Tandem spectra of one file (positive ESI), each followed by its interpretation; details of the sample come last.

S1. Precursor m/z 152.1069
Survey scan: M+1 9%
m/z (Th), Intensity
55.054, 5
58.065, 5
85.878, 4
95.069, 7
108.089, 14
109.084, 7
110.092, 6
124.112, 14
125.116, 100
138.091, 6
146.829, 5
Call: Composition C9H14NO+; not identified further. This scan alone may not settle the call. Some main peaks are unassigned, so the spectrum may be mixed. Elutes at 1.6 min. CE 53.

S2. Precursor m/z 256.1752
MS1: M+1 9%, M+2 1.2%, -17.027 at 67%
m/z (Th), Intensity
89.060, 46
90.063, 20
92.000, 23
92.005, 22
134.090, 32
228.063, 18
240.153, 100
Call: Tentative composition C10H26NO6+. Another ion of the same compound would help confirm this. Some main peaks are unassigned, so the spectrum may be mixed. Elutes at 1.5 min. CE 53.

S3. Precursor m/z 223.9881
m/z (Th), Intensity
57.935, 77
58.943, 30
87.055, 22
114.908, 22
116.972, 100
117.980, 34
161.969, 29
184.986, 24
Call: Likely inorganic or metal-containing ion. Confidence 0.65. Elutes at 0.3 min. CE 53.

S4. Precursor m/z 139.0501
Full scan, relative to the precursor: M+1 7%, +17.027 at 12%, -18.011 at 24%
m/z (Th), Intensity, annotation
66.034, 12, C4H4N+ loss of C2H3NO2
93.045, 43, C5H5N2+ loss of CH2O2
98.060, 9, 
121.040, 100, C6H5N2O+ loss of H2O
139.050, 5, C6H7N2O2+ (precursor)
Call: Likely Urocanic acid, O=C(O)C=Cc1cnc[nH]1 or a close isomer (C6H6N2O2, [M+H]+). Likely class: Azoles. Confidence 0.73. Elutes at 1.7 min. CE 53.
Possible structures for C6H6N2O2 [M+H]+ (probability): Urocanic acid, O=C(O)C=Cc1cnc[nH]1: 0.39; something else: 0.61

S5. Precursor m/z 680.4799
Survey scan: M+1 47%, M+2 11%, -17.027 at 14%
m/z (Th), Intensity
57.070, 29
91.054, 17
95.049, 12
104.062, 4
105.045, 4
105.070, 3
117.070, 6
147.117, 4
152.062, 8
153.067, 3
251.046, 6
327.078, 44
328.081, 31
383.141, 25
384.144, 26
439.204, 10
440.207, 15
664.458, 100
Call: Tentative composition C42H67NO4P+. Elutes at 0.9 min. CE 53.

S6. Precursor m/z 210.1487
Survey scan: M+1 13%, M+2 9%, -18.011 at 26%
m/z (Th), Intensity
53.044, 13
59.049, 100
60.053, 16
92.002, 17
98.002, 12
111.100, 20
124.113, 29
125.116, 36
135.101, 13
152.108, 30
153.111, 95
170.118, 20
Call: Composition C12H20NO2+; not identified further. Some main peaks are unassigned, so the spectrum may be mixed. Elutes at 1.1 min. CE 53.

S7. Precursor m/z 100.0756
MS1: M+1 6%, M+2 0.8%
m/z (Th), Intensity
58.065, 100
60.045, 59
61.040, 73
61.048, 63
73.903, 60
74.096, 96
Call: Composition C5H10NO+; not identified further. Some main peaks are unassigned, so the spectrum may be mixed. Elutes at 0.6 min. CE 53.

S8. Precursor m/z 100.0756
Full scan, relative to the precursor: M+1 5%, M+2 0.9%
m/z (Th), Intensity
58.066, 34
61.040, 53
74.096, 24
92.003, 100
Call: Tentative composition C5H10NO+. Some main peaks are unassigned, so the spectrum may be mixed. Elutes at 0.2 min. CE 53.

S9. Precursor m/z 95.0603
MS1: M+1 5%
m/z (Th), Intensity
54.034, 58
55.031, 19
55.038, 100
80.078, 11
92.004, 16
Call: Composition C5H7N2+; not identified further. Some main peaks are unassigned, so the spectrum may be mixed. Elutes at 1.4 min. CE 53.

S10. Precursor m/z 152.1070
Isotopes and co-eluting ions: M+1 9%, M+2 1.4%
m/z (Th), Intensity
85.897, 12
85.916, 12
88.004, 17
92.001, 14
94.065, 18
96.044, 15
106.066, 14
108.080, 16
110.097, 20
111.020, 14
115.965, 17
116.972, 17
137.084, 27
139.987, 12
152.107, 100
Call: Tentative composition C9H14NO+. Elutes at 1.0 min. CE 53.

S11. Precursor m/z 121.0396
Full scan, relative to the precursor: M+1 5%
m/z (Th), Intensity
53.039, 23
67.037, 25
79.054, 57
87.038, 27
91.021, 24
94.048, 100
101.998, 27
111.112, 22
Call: Composition C6H5N2O+; not identified further. Another ion of the same compound would help confirm this. Some main peaks are unassigned, so the spectrum may be mixed. Elutes at 1.7 min. CE 53.

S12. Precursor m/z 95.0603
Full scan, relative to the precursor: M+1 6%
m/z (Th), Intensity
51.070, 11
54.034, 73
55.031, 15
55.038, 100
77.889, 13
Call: Composition C5H7N2+; not identified further. Some main peaks are unassigned, so the spectrum may be mixed. Elutes at 0.1 min. CE 53.

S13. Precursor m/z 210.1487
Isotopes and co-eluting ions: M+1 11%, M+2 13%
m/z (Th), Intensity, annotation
58.066, 8, C3H8N+ loss of C9H12O2
59.049, 18, C3H7O+ loss of C9H13NO
65.039, 5, C5H5+ loss of C7H15NO2
89.060, 97, 
92.004, 8, 
94.065, 8, C6H8N+ loss of C6H12O2
96.045, 8, C5H6NO+ loss of C7H14O
108.081, 9, C7H10N+ loss of C5H10O2
124.112, 6, C8H14N+ loss of C4H6O2
126.119, 8, 
130.087, 6, C6H12NO2+ loss of C6H8
133.086, 31, 
152.107, 23, C9H14NO+ loss of C3H6O
153.110, 9, 
154.086, 13, C8H12NO2+ loss of C4H8
154.113, 14, 
195.123, 100, 
Call: Tentative composition C12H20NO2+. Confidence 0.74. Elutes at 1.1 min. CE 53.

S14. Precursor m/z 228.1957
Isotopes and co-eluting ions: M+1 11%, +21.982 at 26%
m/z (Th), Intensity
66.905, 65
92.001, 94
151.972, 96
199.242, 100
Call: Tentative composition C13H26NO2+. Some main peaks are unassigned, so the spectrum may be mixed. Elutes at 1.0 min. CE 53.

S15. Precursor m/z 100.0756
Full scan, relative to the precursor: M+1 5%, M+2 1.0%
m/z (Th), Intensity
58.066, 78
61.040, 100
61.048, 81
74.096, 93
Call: Composition C5H10NO+; not identified further. Some main peaks are unassigned, so the spectrum may be mixed. Elutes at 1.7 min. CE 53.

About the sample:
Mass spectrometer: Thermo Q Exactive Orbitrap
Run type: blank
Study: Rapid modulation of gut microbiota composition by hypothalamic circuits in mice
